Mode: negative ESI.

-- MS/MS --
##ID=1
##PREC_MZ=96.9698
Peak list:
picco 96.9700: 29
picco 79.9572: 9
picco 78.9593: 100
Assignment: Ion formula probably CH2ClO3-. This scan alone may not settle the call. tR 854 s. CE 77.
Annotated peaks: 78.9593 CClO2- (H2O lost); 96.9700 CH2ClO3- (precursor)
Ranked candidates for CH3ClO3 [M-H]-: chloromethanetriol, OC(O)(O)Cl 0.30; other 0.70

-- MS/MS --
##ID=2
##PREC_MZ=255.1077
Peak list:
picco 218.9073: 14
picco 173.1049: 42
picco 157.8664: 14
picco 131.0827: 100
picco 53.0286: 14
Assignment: Formula: undetermined. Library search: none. The spectrum may be mixed. tR 855 s. CE 77.

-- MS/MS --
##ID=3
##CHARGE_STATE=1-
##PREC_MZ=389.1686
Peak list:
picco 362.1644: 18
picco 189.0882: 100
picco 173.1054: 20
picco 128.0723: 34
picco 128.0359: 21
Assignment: Likely formula C15H26N4O8 ([M-H]-, ion C15H25N4O8-). tR 855 s. CE 77.
Annotated peaks: 128.0359 C5H6NO3-; 128.0723 C6H10NO2-; 173.1054 C6H13N4O2-; 189.0882 C7H13N2O4-
Ranked candidates for C15H26N4O8 [M-H]-: alanyl-gamma-glutamyl-meso-diaminopimelic acid, CC(N)C(=O)NC(CCC(=O)NC(CCCC(N)C(=O)O)C(=O)O)C(=O)O 0.49; CC(N)C(=O)NC(CCC(=O)O)C(=O)NC(CCCC(N)C(=O)O)C(=O)O 0.07; other 0.44

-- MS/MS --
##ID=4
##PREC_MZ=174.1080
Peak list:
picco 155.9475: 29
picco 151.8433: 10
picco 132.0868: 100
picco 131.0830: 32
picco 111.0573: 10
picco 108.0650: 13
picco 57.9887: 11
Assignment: Ion formula C6H13N4O2-; adduct and structure open. The selected precursor is its M+1 isotope peak. tR 854 s. CE 77.

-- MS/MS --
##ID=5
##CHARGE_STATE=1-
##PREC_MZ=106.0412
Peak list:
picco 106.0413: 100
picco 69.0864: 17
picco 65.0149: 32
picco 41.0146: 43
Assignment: Likely formula C5H5N3 ([M-H]-, ion C5H4N3-). tR 853 s. CE 77.
Annotated peaks: 65.0149 C3HN2- (C2H3N lost); 106.0413 C5H4N3- (precursor)

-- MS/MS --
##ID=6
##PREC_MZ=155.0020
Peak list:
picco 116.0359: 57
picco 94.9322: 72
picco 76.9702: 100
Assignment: Ion formula probably C3H7O5S-. tR 854 s. CE 77.

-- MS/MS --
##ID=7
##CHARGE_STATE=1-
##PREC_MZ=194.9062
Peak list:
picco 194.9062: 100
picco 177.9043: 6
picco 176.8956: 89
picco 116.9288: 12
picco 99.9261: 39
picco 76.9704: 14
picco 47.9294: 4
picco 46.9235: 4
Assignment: Likely inorganic or metal-containing ion. tR 854 s. CE 77.

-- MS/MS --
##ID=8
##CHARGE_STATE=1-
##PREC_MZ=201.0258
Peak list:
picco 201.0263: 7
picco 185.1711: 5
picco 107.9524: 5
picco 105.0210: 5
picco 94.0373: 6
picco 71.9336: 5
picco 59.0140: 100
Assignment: Ranked ion formulas (unconfirmed): C5H13O4S2- (57% of fragment height). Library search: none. tR 856 s. CE 77.

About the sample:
Sample origin: Escherichia coli
Instrument: Thermo Orbitrap Exploris 240
Preparation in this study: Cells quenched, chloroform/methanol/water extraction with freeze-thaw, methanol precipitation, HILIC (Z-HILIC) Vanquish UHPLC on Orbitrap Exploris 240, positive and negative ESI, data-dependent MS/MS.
Sample: material: bacterial cell pellet; time: 4 h; strain: clinical isolate; dose: 4x MIC
Title: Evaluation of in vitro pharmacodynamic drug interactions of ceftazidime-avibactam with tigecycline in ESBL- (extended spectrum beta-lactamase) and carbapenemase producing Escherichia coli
